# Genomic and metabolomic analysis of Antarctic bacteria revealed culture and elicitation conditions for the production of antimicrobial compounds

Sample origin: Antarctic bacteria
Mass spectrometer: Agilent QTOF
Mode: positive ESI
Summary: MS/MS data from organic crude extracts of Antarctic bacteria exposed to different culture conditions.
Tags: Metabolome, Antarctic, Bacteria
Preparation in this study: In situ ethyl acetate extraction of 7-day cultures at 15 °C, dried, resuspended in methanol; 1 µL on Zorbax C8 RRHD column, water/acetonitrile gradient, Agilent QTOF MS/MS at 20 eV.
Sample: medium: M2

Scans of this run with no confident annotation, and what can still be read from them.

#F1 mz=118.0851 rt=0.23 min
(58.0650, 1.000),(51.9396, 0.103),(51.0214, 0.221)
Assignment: Best ion formula, uncertain: C5H12NO2+. Estimated probability 0.90.
Peaks:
- 51.0214 C4H3+ (CH9NO2 lost)
- 58.0650 C3H8N+ (C2H4O2 lost)

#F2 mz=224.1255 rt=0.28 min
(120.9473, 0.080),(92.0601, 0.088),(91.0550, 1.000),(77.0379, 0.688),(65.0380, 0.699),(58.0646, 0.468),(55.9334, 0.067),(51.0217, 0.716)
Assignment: Best ion formula, uncertain: C12H18NO3+. A better scan would help confirm this. Estimated probability 0.82.
Peaks:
- 51.0217 C4H3+ (C8H15NO3 lost)
- 58.0646 C3H8N+ (C9H10O3 lost)
- 65.0380 C5H5+ (C7H13NO3 lost)
- 77.0379 C6H5+ (C6H13NO3 lost)
- 91.0550 C7H7+ (C5H11NO3 lost)

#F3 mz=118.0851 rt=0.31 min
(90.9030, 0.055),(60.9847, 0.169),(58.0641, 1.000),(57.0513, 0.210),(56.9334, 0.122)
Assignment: The ion is C5H12NO2+. A better scan would help confirm this. Estimated probability 0.98.
Peaks:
- 58.0641 C3H8N+ (C2H4O2 lost)

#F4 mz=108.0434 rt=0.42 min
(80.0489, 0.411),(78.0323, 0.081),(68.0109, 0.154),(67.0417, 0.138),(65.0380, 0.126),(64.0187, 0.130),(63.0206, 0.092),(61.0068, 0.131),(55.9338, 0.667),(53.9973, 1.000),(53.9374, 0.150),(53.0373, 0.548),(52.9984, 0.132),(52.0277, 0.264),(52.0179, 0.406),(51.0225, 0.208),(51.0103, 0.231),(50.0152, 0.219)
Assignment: Likely formula C6H5NO ([M+H]+, ion C6H6NO+). Estimated probability 0.88.
Peaks:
- 51.0225 C4H3+ (C2H3NO lost)
- 52.0179 C3H2N+ (C3H4O lost)
- 53.0373 C4H5+ (C2HNO lost)
- 53.9973 C2NO+ (C4H6 lost)
- 64.0187 C4H2N+ (C2H4O lost)
- 65.0380 C5H5+ (HNCO lost)
- 78.0323 C5H4N+ (CH2O lost)
- 80.0489 C5H6N+ (CO lost)

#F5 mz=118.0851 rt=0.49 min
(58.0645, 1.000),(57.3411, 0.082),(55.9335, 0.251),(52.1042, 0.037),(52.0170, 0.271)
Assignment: Best ion formula, uncertain: C5H12NO2+. Estimated probability 0.89.
Peaks:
- 52.0170 C3H2N+ (C2H10O2 lost)
- 58.0645 C3H8N+ (C2H4O2 lost)

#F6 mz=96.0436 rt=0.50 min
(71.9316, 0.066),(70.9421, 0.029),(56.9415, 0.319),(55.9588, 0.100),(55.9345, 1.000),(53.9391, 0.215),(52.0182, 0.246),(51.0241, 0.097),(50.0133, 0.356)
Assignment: Best ion formula, uncertain: C5H6NO+. Some main peaks are unassigned, so the spectrum may be mixed.

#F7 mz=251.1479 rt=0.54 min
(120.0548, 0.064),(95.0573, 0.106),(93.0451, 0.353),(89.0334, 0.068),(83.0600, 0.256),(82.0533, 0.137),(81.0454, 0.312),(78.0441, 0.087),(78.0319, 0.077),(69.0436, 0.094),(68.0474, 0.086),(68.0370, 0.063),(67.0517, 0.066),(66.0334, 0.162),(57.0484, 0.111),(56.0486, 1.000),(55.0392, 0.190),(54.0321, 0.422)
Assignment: Fragments with one fitting formula: 81.0454 C4H5N2+, 69.0436 C3H5N2+, 56.0486 C3H6N+, 54.0321 C3H4N+.

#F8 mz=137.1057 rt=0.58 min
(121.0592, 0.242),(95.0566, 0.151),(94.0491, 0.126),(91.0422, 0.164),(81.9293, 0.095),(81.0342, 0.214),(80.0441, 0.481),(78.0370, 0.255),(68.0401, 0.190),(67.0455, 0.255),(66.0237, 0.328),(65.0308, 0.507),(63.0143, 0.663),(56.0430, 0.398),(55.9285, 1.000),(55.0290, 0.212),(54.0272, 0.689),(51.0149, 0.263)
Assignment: The ion is C8H13N2+. A better scan would help confirm this. Some main peaks are unassigned, so the spectrum may be mixed.

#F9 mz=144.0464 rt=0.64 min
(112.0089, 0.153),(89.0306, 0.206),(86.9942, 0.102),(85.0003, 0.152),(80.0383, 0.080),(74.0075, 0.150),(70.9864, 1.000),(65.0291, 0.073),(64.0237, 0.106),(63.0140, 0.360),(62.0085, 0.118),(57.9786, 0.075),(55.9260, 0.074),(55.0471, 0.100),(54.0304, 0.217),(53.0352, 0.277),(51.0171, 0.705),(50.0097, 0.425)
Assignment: Best ion formula, uncertain: C6H10NOS+. A better scan would help confirm this. Some main peaks are unassigned, so the spectrum may be mixed.

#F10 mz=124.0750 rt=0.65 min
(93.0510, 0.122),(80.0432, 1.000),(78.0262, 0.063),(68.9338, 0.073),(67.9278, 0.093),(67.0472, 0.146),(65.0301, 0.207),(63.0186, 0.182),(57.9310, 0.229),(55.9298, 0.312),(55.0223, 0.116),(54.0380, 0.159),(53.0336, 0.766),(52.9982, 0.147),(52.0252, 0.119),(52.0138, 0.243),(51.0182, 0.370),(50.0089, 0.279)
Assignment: The ion is C7H10NO+. A better scan would help confirm this. Some main peaks are unassigned, so the spectrum may be mixed.

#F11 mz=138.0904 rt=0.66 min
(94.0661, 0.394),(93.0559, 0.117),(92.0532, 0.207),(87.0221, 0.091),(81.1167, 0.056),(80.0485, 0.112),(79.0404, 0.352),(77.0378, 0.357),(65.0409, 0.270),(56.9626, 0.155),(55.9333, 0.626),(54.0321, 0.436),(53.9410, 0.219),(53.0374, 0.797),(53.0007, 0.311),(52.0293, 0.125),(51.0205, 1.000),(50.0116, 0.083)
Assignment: Likely formula C8H11NO ([M+H]+, ion C8H12NO+). Estimated probability 0.72.
Peaks:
- 53.0007 C3HO+ (C5H11N lost)
- 53.0374 C4H5+ (C4H7NO lost)
- 54.0321 C3H4N+ (C5H8O lost)
- 77.0378 C6H5+ (C2H7NO lost)
- 80.0485 C5H6N+ (C3H6O lost)
- 94.0661 C6H8N+ (C2H4O lost)

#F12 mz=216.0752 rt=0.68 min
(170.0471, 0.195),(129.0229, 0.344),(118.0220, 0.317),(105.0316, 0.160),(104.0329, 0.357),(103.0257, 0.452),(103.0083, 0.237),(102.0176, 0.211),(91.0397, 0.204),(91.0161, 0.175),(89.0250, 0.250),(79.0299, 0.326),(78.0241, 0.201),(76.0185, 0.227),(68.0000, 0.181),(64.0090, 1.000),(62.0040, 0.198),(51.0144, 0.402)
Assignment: Best ion formula, uncertain: C11H10N3O2+. A better scan would help confirm this. Some main peaks are unassigned, so the spectrum may be mixed.

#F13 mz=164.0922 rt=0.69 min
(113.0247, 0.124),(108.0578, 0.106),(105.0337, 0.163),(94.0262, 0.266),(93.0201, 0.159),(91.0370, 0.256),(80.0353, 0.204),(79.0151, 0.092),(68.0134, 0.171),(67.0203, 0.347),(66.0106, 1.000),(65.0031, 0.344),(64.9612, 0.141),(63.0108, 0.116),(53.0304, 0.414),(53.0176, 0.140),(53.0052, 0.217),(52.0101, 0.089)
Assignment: The ion is C7H10N5+. A better scan would help confirm this. Some main peaks are unassigned, so the spectrum may be mixed.

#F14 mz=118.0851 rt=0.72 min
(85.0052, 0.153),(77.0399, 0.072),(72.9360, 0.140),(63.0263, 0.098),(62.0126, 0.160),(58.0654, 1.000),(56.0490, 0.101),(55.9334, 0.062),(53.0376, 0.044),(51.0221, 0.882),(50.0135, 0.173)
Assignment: Best ion formula, uncertain: C5H12NO2+. Estimated probability 0.67.
Peaks:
- 51.0221 C4H3+ (CH9NO2 lost)
- 53.0376 C4H5+ (CH7NO2 lost)
- 56.0490 C3H6N+ (C2H6O2 lost)
- 58.0654 C3H8N+ (C2H4O2 lost)

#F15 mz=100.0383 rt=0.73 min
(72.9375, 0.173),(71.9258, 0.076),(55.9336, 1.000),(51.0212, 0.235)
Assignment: The ion is C4H6NO2+. A better scan would help confirm this. Some main peaks are unassigned, so the spectrum may be mixed.
